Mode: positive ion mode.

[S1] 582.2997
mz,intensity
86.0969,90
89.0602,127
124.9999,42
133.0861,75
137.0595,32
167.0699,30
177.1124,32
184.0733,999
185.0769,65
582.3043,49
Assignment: Small ions: 89.0602 C4H9O2+, 86.0969 C5H12N+. Formula candidates: C26H45N3NaO10+, score 0.19. Elutes at 3.5 min.

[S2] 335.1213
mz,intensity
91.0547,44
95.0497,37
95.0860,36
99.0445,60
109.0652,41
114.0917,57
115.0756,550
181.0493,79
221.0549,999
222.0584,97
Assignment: Tentative composition C12H25NaO7P+. Estimated probability 0.74. Elutes at 3.1 min.

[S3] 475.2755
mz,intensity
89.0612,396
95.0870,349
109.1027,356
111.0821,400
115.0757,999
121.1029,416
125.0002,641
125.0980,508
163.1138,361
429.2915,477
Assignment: Small ions: 115.0757 C6H11O2+. Elutes at 4.3 min.

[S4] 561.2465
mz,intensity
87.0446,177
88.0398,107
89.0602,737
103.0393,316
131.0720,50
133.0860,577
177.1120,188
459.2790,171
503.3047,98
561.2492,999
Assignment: Small ions: 103.0393 C4H7O3+, 89.0602 C4H9O2+, 88.0398 C3H6NO2+, 87.0446 C4H7O2+. Commonly read as 89.0602 (polyethylene glycol unit), though other structures fit. Elutes at 2.4 min.

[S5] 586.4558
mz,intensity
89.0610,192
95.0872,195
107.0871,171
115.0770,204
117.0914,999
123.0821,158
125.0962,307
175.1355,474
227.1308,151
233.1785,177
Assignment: Small ions: 125.0962 C8H13O+, 117.0914 C6H13O2+. Elutes at 4.3 min.

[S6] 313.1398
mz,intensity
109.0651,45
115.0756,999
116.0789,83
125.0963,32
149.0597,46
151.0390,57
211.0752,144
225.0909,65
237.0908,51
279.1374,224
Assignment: Tentative composition C12H26O7P+. Another ion of the same compound would help confirm this. Estimated probability 0.65. Elutes at 3.1 min.

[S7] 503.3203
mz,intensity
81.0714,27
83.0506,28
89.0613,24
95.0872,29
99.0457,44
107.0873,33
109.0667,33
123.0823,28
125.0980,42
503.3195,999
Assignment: No annotation. Elutes at 4.0 min.

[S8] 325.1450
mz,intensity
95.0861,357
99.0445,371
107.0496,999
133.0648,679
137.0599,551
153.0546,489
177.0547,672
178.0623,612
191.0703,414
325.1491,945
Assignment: Small ions: 107.0496 C7H7O+, 99.0445 C5H7O2+, 95.0861 C7H11+. Elutes at 3.7 min.

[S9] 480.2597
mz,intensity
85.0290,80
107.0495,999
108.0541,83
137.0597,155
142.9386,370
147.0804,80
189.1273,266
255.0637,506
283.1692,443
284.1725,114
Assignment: [M+NH4]+ of C25H34O8; probably OCC1OC(OC(CCCCc2ccc(O)cc2)CCc2ccc(O)cc2)C(O)C(O)C1O or a near isomer. Class: Diarylheptanoids. Estimated probability 0.75. Elutes at 3.4 min.
Candidates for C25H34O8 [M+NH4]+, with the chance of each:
OCC1OC(OC(CCCCc2ccc(O)cc2)CCc2ccc(O)cc2)C(O)C(O)C1O, p=0.75
OCC1OC(Oc2ccc(CCCCC(O)CCc3ccc(O)cc3)cc2)C(O)C(O)C1O, p=0.07
other, p=0.18

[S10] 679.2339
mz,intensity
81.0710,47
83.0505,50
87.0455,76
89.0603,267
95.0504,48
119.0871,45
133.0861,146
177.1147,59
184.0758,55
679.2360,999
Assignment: Tentative composition C34H40NaO13+. Another ion of the same compound would help confirm this. Elutes at 3.4 min.

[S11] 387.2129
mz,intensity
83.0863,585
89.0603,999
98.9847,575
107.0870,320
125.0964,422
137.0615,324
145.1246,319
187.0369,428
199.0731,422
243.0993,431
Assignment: Small ions: 125.0964 C8H13O+, 89.0603 C4H9O2+, 83.0863 C6H11+. Commonly read as 89.0603 (polyethylene glycol unit), though other structures fit. Elutes at 4.2 min.

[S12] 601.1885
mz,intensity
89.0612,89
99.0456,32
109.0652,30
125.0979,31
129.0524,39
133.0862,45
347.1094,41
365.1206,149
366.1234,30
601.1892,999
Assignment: Tentative composition C28H34NaO13+. A better scan would help confirm this. Elutes at 3.7 min.

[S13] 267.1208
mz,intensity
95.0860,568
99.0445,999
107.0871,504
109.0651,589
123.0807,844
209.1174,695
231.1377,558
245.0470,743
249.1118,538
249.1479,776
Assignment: Precursor loses H2O to 249.1118. Small ions: 123.0807 C8H11O+, 109.0651 C7H9O+, 99.0445 C5H7O2+, 95.0860 C7H11+. Elutes at 3.1 min.

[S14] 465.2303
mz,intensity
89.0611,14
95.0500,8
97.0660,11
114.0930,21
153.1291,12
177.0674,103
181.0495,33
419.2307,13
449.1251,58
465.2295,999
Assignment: Ion C19H38NaO11+, likely [M+Na]+ of C19H38O11; structure open. Class: Carboxylic acids and derivatives. Another ion of the same compound would help confirm this. Estimated probability 0.88. Elutes at 2.5 min.

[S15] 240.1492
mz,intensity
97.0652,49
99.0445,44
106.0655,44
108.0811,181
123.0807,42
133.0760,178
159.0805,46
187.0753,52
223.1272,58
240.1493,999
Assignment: Tentatively Ditolylguanidine, Cc1ccccc1N=C(N)Nc1ccccc1C (C15H17N3, [M+H]+). Elutes at 2.7 min.

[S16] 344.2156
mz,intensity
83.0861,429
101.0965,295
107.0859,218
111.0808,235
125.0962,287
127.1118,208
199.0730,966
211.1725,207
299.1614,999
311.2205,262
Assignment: Small ions: 125.0962 C8H13O+, 111.0808 C7H11O+, 107.0859 C8H11+, 101.0965 C6H13O+, 83.0861 C6H11+. Elutes at 3.4 min.

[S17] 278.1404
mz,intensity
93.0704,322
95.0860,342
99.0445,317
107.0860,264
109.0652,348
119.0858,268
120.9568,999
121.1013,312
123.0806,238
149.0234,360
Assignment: Small ions: 121.1013 C9H13+, 109.0652 C7H9O+, 99.0445 C5H7O2+, 95.0860 C7H11+, 93.0704 C7H9+. Elutes at 3.4 min.

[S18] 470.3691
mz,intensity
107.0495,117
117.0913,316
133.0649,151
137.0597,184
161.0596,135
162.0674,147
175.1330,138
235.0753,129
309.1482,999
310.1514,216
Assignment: Small ions: 117.0913 C6H13O2+, 107.0495 C7H7O+. Elutes at 3.6 min.

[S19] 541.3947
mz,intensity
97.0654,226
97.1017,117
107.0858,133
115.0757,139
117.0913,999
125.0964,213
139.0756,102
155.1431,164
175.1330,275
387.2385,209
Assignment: Tentative composition C27H57O10+. Another ion of the same compound would help confirm this. Estimated probability 0.75. Elutes at 4.2 min.

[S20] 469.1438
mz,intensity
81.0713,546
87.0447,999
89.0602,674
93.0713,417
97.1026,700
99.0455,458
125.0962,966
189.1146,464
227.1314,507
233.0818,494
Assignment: Small ions: 125.0962 C8H13O+, 89.0602 C4H9O2+, 87.0447 C4H7O2+. Commonly read as 89.0602 (polyethylene glycol unit), though other structures fit. Elutes at 4.3 min.

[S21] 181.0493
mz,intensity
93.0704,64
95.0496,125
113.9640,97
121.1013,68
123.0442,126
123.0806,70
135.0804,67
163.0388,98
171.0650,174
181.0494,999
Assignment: Precursor loses H2O to 163.0388, C3H2O3 to 95.0496. Ion formula C9H9O4+; adduct and structure open. May be an in-source fragment. Elutes at 2.4 min.

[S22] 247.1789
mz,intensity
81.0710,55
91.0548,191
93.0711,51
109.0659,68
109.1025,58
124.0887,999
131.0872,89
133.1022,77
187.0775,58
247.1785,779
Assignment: Likely Dicyclohexylurea, O=C(NC1CCCCC1)NC1CCCCC1 (C13H24N2O, [M+Na]+). Another ion of the same compound would help confirm this. Estimated probability 0.81. Elutes at 4.3 min.

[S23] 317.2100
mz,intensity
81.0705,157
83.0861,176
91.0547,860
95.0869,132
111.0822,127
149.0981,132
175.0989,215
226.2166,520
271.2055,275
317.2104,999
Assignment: Precursor loses CH2O2 to 271.2055. Tentative composition C20H29O3+. The call may need more than this one scan. Elutes at 4.2 min.

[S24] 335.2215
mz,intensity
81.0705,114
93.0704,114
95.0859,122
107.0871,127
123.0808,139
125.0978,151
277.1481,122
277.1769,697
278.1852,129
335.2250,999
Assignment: Small ions: 123.0808 C8H11O+, 95.0859 C7H11+, 93.0704 C7H9+, 81.0705 C6H9+. Elutes at 3.5 min.

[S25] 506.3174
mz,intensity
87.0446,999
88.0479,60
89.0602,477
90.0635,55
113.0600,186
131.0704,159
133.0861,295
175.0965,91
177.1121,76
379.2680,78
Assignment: Tentative composition C21H48NO12+. Class: Organooxygen compounds. Estimated probability 0.69. Elutes at 2.3 min.
Candidates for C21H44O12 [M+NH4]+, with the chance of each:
OCCOCCOCC(COCCOCCO)(COCCOCCO)COCCOCCO, p=0.10
COC(O)COCCOCCOCCOCCOCCOCCOCCOCCOCCO, p=0.05
other, p=0.85

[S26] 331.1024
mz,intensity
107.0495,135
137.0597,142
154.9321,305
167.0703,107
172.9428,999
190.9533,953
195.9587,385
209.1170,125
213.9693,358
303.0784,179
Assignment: Small ions: 107.0495 C7H7O+. Elutes at 3.4 min.

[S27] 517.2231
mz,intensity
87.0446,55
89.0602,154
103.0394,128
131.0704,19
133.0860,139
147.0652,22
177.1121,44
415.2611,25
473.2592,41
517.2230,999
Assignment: Small ions: 131.0704 C6H11O3+, 103.0394 C4H7O3+, 89.0602 C4H9O2+, 87.0446 C4H7O2+. Commonly read as 89.0602 (polyethylene glycol unit), though other structures fit. Formula candidates: C19H37N2O14+, score 0.16. Elutes at 2.3 min.

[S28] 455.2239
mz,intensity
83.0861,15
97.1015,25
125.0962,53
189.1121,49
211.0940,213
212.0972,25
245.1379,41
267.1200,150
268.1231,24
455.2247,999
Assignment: Tentative composition C21H36NaO9+. Elutes at 4.0 min.

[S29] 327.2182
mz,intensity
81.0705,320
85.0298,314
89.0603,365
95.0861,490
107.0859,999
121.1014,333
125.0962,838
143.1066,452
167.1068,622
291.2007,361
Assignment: Ion C18H31O5+, likely [M+H]+ of C18H30O5; structure open. Elutes at 4.2 min.

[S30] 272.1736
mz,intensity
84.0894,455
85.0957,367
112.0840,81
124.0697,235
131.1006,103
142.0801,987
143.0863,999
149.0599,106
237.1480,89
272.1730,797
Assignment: Unassigned. Elutes at 3.2 min.

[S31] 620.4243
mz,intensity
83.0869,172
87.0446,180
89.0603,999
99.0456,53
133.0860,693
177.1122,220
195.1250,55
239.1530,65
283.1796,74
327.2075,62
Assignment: Tentative composition C28H62NO13+. Estimated probability 0.51. Elutes at 3.2 min.

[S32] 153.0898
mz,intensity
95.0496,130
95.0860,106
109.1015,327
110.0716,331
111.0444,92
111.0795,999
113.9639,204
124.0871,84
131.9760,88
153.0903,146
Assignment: Precursor loses C2H2O to 111.0795. Small ions: 124.0871 C6H10N3+, 111.0444 C6H7O2+, 109.1015 C8H13+, 95.0860 C7H11+, 95.0496 C6H7O+. Elutes at 4.1 min.

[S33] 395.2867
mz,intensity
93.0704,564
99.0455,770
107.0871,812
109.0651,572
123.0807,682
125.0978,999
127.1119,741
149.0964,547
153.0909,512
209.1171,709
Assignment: Small ions: 149.0964 C10H13O+, 127.1119 C8H15O+, 123.0807 C8H11O+, 109.0651 C7H9O+, 93.0704 C7H9+. Elutes at 3.7 min.

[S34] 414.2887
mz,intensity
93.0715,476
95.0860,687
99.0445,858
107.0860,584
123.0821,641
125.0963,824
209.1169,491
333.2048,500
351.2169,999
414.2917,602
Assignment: Small ions: 125.0963 C8H13O+, 107.0860 C8H11+, 99.0445 C5H7O2+, 95.0860 C7H11+. Elutes at 3.8 min.

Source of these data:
Sample origin: Homo sapiens
Acquired on: Q Exactive
Preparation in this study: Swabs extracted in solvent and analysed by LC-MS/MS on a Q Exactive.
Sample metadata: material: skin swab; area: right
Dataset: MS Group 3 through 3
MassIVE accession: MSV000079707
